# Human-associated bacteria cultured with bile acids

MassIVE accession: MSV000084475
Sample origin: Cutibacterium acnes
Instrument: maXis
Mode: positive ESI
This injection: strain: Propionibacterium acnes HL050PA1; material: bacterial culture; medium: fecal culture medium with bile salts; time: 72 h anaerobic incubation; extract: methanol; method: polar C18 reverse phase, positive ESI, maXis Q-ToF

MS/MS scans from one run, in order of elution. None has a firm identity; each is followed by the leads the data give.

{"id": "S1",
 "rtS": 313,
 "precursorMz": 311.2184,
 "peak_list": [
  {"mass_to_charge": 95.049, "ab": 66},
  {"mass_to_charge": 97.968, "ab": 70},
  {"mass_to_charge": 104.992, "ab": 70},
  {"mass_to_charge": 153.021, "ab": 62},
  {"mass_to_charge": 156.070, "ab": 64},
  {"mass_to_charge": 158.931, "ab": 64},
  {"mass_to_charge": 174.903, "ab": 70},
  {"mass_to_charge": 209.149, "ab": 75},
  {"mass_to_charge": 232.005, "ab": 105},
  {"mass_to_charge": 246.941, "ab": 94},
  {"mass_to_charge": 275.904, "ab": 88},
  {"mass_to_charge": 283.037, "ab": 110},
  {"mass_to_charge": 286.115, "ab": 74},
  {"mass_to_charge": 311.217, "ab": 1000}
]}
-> Tentative composition C16H32NaO4+. Another ion of the same compound would help confirm this.

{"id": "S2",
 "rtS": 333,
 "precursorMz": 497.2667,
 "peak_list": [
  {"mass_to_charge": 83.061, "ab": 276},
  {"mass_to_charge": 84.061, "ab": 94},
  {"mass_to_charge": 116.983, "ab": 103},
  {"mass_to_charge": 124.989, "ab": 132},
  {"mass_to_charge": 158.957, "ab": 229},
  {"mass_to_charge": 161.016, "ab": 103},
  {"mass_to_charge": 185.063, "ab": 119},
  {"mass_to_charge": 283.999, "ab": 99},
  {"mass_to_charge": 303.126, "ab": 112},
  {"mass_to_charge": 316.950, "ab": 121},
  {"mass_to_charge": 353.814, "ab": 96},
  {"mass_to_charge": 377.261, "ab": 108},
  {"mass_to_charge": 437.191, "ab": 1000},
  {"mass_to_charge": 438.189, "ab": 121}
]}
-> Small ions: 83.061 C4H7N2+.

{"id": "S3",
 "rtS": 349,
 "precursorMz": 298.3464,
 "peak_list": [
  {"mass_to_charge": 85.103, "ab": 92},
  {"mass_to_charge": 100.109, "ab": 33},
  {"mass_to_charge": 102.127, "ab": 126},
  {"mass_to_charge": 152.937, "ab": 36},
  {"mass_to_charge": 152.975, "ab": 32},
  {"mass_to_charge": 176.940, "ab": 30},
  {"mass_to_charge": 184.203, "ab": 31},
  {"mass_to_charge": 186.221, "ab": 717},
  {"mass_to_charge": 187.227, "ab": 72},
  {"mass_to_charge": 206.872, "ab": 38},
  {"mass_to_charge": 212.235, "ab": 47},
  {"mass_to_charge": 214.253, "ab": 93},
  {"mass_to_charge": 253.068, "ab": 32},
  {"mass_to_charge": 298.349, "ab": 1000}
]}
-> Ranked ion formulas (unconfirmed): C20H44N+ 0.67. Under C20H44N+: fragment formulas: 214.253 C14H32N+, 186.221 C12H28N+, 102.127 C6H16N+.

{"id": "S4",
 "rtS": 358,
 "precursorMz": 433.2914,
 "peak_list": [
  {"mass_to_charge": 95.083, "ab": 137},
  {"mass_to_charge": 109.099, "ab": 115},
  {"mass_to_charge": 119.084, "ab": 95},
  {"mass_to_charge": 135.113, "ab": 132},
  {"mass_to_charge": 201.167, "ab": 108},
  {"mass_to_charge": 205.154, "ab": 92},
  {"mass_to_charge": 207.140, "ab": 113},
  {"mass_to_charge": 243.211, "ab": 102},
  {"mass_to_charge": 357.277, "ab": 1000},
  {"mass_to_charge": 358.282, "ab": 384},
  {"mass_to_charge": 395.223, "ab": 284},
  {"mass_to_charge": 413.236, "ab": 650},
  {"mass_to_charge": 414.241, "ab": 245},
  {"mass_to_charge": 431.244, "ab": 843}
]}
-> Tentative composition C24H42NaO5+. Another ion of the same compound would help confirm this. Some main peaks are unassigned, so the spectrum may be mixed.

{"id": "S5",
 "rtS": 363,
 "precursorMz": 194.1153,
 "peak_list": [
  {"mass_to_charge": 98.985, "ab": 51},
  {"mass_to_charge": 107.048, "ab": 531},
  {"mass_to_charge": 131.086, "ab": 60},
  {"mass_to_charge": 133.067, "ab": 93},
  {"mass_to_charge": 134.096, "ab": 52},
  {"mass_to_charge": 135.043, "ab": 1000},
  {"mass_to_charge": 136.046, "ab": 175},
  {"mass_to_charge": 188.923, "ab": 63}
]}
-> No annotation.

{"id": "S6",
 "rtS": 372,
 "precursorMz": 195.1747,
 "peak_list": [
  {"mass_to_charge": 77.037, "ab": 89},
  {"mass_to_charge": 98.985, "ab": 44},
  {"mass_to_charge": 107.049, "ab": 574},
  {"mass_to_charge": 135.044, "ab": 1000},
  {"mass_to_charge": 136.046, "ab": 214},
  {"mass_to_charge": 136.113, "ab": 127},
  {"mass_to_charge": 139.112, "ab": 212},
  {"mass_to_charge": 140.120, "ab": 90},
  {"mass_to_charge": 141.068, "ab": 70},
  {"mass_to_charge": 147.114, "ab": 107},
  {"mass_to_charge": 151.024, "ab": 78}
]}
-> Ion C13H23O+, likely [M+H]+ of C13H22O; structure open. Some main peaks are unassigned, so the spectrum may be mixed.

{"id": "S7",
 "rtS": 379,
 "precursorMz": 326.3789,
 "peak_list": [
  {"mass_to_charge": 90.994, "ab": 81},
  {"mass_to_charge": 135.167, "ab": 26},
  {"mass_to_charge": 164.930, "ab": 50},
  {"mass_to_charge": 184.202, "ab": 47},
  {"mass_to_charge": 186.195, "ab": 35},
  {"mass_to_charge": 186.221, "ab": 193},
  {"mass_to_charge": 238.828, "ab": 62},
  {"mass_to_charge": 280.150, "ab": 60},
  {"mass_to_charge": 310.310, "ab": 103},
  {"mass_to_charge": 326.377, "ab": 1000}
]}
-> Tentatively Didecyl-dimethylammonium, CCCCCCCCCC[N+](C)(C)CCCCCCCCCC or a related isomer (C22H48N, [M]+).

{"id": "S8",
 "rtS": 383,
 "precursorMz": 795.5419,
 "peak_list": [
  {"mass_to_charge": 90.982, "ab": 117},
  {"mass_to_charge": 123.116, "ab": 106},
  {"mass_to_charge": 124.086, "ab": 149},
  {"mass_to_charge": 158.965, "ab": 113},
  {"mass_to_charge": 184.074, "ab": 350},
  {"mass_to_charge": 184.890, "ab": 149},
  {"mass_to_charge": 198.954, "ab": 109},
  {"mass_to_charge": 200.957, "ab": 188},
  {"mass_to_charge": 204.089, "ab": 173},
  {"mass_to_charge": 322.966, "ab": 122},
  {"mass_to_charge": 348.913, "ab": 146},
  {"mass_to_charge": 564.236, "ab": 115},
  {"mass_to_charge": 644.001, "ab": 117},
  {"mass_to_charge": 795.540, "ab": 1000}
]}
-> Small ions: 124.086 C6H10N3+, 123.116 C9H15+.

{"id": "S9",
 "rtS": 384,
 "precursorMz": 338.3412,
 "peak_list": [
  {"mass_to_charge": 81.070, "ab": 468, "assignment": "C6H9+"},
  {"mass_to_charge": 83.085, "ab": 1000, "assignment": "C6H11+"},
  {"mass_to_charge": 95.084, "ab": 686, "assignment": "C7H11+"},
  {"mass_to_charge": 97.101, "ab": 915, "assignment": "C7H13+"},
  {"mass_to_charge": 100.074, "ab": 510},
  {"mass_to_charge": 107.085, "ab": 471, "assignment": "C8H11+"},
  {"mass_to_charge": 109.101, "ab": 358, "assignment": "C8H13+"},
  {"mass_to_charge": 111.080, "ab": 237, "assignment": "C7H11O+"},
  {"mass_to_charge": 114.089, "ab": 370},
  {"mass_to_charge": 121.101, "ab": 440, "assignment": "C9H13+"},
  {"mass_to_charge": 128.106, "ab": 221, "assignment": "C7H14NO+"},
  {"mass_to_charge": 135.117, "ab": 625, "assignment": "C10H15+"},
  {"mass_to_charge": 303.307, "ab": 300},
  {"mass_to_charge": 338.341, "ab": 440, "assignment": "C22H44NO+ (precursor)"}
]}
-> Ion C22H44NO+, likely [M+H]+ of C22H43NO; structure open. Likely class: Fatty Acyls.

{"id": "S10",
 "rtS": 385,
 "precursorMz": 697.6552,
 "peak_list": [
  {"mass_to_charge": 90.975, "ab": 90},
  {"mass_to_charge": 149.069, "ab": 62, "assignment": "C6H10N2NaO+"},
  {"mass_to_charge": 184.075, "ab": 69},
  {"mass_to_charge": 184.885, "ab": 127},
  {"mass_to_charge": 188.927, "ab": 57},
  {"mass_to_charge": 226.953, "ab": 123},
  {"mass_to_charge": 340.853, "ab": 54},
  {"mass_to_charge": 359.294, "ab": 80, "assignment": "C24H39O2+"},
  {"mass_to_charge": 360.322, "ab": 1000, "assignment": "C22H43NNaO+"},
  {"mass_to_charge": 361.328, "ab": 319},
  {"mass_to_charge": 362.325, "ab": 109},
  {"mass_to_charge": 454.849, "ab": 56},
  {"mass_to_charge": 624.260, "ab": 61},
  {"mass_to_charge": 694.477, "ab": 75}
]}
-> Tentative composition C44H86N2NaO2+. A better scan would help confirm this.

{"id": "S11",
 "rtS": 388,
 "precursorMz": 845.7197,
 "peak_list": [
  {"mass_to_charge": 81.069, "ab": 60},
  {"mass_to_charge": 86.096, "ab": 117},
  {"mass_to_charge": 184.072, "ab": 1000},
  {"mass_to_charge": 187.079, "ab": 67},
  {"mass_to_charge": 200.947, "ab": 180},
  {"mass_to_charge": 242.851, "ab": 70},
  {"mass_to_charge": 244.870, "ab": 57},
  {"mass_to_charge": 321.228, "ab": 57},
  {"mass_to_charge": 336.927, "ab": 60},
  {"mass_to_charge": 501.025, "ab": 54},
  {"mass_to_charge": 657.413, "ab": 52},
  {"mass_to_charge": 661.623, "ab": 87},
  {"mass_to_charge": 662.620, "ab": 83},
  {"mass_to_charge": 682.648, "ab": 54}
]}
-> Small ions: 86.096 C5H12N+, 81.069 C6H9+.

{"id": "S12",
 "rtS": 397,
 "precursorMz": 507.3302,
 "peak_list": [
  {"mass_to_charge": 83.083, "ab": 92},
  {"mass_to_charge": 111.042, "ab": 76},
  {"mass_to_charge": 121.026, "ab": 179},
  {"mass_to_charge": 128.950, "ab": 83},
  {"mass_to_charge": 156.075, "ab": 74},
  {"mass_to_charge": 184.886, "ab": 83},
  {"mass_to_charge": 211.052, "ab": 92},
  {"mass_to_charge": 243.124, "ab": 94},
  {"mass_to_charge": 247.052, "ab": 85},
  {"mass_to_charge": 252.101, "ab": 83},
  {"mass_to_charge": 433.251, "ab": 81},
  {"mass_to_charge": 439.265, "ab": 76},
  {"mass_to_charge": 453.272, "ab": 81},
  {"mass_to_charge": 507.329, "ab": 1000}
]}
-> Tentative composition C29H47O7+. A better scan would help confirm this.

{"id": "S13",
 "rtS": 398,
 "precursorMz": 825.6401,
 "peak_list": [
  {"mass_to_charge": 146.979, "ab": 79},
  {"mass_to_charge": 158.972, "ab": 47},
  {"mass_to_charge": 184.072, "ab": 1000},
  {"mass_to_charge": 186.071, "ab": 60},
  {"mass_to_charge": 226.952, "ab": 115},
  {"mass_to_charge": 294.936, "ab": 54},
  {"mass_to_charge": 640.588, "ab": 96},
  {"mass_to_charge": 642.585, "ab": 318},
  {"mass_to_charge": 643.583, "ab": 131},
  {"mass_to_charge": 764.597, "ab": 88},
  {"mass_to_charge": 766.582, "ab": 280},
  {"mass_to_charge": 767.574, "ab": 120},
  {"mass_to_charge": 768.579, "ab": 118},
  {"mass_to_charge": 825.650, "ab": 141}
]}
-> Tentative composition C45H91N2NaO7P+. A better scan would help confirm this.

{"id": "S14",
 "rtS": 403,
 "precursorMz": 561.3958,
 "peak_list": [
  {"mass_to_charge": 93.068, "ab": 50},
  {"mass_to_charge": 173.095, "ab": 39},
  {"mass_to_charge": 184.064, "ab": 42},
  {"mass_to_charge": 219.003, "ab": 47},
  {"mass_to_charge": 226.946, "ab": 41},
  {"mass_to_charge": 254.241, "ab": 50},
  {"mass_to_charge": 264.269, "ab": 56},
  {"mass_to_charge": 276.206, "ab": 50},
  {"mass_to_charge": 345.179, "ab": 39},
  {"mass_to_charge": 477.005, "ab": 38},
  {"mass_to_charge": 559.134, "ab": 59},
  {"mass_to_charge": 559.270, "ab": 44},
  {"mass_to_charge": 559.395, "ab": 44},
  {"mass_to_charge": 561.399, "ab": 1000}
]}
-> Tentative composition C28H58NaO9+. A better scan would help confirm this.

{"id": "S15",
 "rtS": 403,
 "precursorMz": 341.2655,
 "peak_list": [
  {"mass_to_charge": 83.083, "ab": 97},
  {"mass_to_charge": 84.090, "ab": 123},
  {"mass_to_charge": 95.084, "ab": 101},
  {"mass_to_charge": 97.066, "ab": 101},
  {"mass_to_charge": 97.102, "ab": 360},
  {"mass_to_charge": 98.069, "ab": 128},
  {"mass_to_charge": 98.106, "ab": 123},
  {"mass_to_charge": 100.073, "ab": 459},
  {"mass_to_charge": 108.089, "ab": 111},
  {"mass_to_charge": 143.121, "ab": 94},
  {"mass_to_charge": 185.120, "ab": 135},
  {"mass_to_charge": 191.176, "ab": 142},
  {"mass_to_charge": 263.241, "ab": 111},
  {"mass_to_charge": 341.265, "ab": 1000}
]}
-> Not annotated.

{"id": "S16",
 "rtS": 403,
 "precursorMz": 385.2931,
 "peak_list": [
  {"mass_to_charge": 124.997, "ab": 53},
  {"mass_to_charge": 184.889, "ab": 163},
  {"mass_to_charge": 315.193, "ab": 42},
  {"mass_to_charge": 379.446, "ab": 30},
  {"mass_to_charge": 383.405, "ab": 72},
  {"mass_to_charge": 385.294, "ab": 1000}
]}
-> Reads as siloxane background ion. A better scan would help confirm this.

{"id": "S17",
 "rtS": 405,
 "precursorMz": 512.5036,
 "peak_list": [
  {"mass_to_charge": 81.070, "ab": 84, "assignment": "C6H9+"},
  {"mass_to_charge": 88.076, "ab": 349, "assignment": "C4H10NO+"},
  {"mass_to_charge": 102.092, "ab": 67},
  {"mass_to_charge": 109.103, "ab": 72},
  {"mass_to_charge": 128.952, "ab": 103},
  {"mass_to_charge": 133.092, "ab": 70},
  {"mass_to_charge": 175.036, "ab": 69},
  {"mass_to_charge": 256.262, "ab": 940, "assignment": "C16H34NO+"},
  {"mass_to_charge": 257.262, "ab": 268},
  {"mass_to_charge": 274.274, "ab": 97, "assignment": "C16H36NO2+"},
  {"mass_to_charge": 283.262, "ab": 1000, "assignment": "C18H35O2+"},
  {"mass_to_charge": 284.263, "ab": 178},
  {"mass_to_charge": 286.270, "ab": 63},
  {"mass_to_charge": 512.503, "ab": 621, "assignment": "C32H66NO3+ (precursor)"}
]}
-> Ion formula C32H66NO3+; adduct and structure open. A better scan would help confirm this.

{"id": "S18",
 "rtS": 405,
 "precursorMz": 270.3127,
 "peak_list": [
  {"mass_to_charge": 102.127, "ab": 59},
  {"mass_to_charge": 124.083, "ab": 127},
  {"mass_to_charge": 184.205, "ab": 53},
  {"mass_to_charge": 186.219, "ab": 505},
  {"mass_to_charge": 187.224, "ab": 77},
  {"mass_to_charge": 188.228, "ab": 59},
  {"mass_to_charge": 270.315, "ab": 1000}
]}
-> Tentative composition C18H40N+.

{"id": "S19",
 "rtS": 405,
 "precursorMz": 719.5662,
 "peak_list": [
  {"mass_to_charge": 174.952, "ab": 138},
  {"mass_to_charge": 184.072, "ab": 1000, "assignment": "C5H15NO4P+"},
  {"mass_to_charge": 185.080, "ab": 104, "assignment": "C9H13O4+"},
  {"mass_to_charge": 200.948, "ab": 37},
  {"mass_to_charge": 226.949, "ab": 63},
  {"mass_to_charge": 242.943, "ab": 55},
  {"mass_to_charge": 252.883, "ab": 36},
  {"mass_to_charge": 268.950, "ab": 36},
  {"mass_to_charge": 310.926, "ab": 46},
  {"mass_to_charge": 336.944, "ab": 38},
  {"mass_to_charge": 378.917, "ab": 103},
  {"mass_to_charge": 471.858, "ab": 41},
  {"mass_to_charge": 577.515, "ab": 69},
  {"mass_to_charge": 588.239, "ab": 38}
]}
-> Tentatively the lipid SM 34:1;O3 (C39H79N2O7P, [M+H]+). A better scan would help confirm this.

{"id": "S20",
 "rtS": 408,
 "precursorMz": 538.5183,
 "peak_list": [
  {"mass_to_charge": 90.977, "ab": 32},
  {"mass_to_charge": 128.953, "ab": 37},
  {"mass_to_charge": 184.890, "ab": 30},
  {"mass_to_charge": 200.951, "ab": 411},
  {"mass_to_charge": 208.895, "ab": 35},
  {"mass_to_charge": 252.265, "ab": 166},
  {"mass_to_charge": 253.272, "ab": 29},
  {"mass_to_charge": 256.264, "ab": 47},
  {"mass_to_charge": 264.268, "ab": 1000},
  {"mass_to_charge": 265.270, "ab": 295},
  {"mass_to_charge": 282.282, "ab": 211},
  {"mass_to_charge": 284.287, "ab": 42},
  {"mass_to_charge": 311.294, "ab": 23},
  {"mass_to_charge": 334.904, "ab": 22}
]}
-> Ion formula C34H68NO3+; adduct and structure open. A better scan would help confirm this.

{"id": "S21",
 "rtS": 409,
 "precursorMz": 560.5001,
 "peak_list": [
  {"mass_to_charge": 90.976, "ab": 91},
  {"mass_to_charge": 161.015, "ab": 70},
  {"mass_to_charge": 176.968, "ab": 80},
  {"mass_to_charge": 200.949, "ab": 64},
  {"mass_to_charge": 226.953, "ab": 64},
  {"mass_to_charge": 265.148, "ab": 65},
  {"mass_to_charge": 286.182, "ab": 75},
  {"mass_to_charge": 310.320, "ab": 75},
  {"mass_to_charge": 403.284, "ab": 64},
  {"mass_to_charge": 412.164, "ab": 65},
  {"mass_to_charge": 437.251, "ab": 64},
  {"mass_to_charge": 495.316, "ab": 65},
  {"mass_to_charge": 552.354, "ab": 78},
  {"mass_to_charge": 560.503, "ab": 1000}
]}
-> Ion formula C34H67NNaO3+; adduct and structure open. Another ion of the same compound would help confirm this.

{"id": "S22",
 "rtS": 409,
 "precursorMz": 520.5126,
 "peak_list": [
  {"mass_to_charge": 93.072, "ab": 65},
  {"mass_to_charge": 121.100, "ab": 77, "assignment": "C9H13+"},
  {"mass_to_charge": 152.165, "ab": 68},
  {"mass_to_charge": 158.964, "ab": 67},
  {"mass_to_charge": 184.887, "ab": 91},
  {"mass_to_charge": 252.270, "ab": 181},
  {"mass_to_charge": 264.269, "ab": 1000, "assignment": "C18H34N+"},
  {"mass_to_charge": 265.267, "ab": 214},
  {"mass_to_charge": 280.287, "ab": 78},
  {"mass_to_charge": 282.278, "ab": 109, "assignment": "C18H36NO+"},
  {"mass_to_charge": 336.198, "ab": 66},
  {"mass_to_charge": 409.768, "ab": 65},
  {"mass_to_charge": 517.370, "ab": 67},
  {"mass_to_charge": 518.328, "ab": 94}
]}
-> Ion formula C34H66NO2+; adduct and structure open. A better scan would help confirm this.

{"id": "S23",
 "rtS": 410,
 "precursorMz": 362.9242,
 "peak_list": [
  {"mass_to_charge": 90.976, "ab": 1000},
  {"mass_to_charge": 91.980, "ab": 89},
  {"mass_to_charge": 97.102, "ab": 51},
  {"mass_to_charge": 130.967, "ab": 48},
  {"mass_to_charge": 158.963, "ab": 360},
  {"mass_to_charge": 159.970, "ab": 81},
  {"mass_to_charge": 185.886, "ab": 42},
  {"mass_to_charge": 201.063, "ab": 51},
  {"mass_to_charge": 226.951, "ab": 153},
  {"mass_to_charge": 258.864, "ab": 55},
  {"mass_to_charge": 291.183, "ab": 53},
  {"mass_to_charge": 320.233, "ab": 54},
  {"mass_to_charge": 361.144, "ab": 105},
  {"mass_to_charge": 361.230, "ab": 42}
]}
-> Reads as inorganic or metal-containing ion.

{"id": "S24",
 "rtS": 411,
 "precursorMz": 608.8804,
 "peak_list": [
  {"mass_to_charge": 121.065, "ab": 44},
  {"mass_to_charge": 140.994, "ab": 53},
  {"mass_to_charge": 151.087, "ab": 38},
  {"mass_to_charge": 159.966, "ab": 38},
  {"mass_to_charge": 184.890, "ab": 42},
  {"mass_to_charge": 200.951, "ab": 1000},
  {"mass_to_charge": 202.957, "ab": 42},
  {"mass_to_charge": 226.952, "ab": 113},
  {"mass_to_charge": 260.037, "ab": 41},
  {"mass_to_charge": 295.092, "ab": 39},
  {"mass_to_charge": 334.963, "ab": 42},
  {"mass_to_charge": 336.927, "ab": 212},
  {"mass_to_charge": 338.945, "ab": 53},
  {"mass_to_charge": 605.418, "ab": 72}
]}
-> Reads as inorganic or metal-containing ion.

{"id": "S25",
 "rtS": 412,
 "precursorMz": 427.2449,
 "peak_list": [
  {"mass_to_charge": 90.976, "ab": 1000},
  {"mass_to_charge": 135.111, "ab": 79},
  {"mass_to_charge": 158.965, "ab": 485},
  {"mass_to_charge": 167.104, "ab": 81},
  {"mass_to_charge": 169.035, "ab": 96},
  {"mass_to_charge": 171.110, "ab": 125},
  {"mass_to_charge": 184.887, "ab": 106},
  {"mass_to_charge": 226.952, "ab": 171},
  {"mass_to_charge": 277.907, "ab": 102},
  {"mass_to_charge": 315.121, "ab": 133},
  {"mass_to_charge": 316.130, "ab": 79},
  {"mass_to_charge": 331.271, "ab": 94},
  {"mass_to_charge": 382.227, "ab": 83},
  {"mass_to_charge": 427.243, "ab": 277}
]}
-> Tentative composition C24H36NaO5+. A better scan would help confirm this. Some main peaks are unassigned, so the spectrum may be mixed.

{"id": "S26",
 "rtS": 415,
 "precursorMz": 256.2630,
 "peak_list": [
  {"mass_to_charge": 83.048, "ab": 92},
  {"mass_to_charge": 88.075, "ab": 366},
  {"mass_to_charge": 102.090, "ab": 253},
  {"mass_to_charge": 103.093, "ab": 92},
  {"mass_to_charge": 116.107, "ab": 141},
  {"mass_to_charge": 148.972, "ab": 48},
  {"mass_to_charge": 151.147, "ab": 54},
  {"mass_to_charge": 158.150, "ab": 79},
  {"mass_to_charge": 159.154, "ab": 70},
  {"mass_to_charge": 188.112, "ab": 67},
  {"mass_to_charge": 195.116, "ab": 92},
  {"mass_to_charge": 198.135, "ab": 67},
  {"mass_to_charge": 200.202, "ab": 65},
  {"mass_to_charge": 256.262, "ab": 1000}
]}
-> Ion C16H34NO+, likely [M+H]+ of C16H33NO; structure open.

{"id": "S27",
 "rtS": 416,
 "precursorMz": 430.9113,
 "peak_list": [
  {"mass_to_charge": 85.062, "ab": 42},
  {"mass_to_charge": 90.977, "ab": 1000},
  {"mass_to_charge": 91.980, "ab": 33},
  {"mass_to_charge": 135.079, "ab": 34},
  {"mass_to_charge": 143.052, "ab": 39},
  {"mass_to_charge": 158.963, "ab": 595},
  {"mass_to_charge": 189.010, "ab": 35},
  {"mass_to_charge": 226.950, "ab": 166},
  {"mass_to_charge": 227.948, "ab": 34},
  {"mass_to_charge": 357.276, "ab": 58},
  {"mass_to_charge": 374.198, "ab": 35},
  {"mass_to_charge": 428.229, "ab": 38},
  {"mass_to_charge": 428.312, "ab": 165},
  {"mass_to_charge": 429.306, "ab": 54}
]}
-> Reads as inorganic or metal-containing ion.

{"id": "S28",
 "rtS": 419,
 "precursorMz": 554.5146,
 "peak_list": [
  {"mass_to_charge": 80.947, "ab": 44},
  {"mass_to_charge": 90.974, "ab": 50},
  {"mass_to_charge": 158.962, "ab": 68},
  {"mass_to_charge": 200.952, "ab": 54},
  {"mass_to_charge": 226.953, "ab": 45},
  {"mass_to_charge": 252.266, "ab": 286},
  {"mass_to_charge": 264.268, "ab": 1000, "assignment": "C18H34N+"},
  {"mass_to_charge": 264.929, "ab": 47},
  {"mass_to_charge": 265.277, "ab": 131},
  {"mass_to_charge": 282.282, "ab": 89},
  {"mass_to_charge": 311.294, "ab": 81, "assignment": "C20H39O2+"},
  {"mass_to_charge": 506.500, "ab": 47},
  {"mass_to_charge": 518.489, "ab": 58, "assignment": "C34H64NO2+ (loss of 2 H2O)"},
  {"mass_to_charge": 551.639, "ab": 53}
]}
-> Likely the lipid Cer 34:1;O3 (C34H67NO4, [M+H]+). A better scan would help confirm this.

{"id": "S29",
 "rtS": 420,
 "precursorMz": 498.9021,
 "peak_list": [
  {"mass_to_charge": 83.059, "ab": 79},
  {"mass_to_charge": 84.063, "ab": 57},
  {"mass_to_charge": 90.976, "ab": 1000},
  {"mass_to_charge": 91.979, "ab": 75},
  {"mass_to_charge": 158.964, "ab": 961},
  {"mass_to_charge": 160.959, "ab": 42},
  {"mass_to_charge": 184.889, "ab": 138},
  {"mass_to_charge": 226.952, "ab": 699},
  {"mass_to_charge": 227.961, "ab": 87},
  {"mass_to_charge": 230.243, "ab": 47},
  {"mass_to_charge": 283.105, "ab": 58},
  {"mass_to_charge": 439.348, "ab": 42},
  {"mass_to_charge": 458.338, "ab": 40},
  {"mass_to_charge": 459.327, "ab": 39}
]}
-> Likely salt cluster ion: C7H3O10F6Na6+.
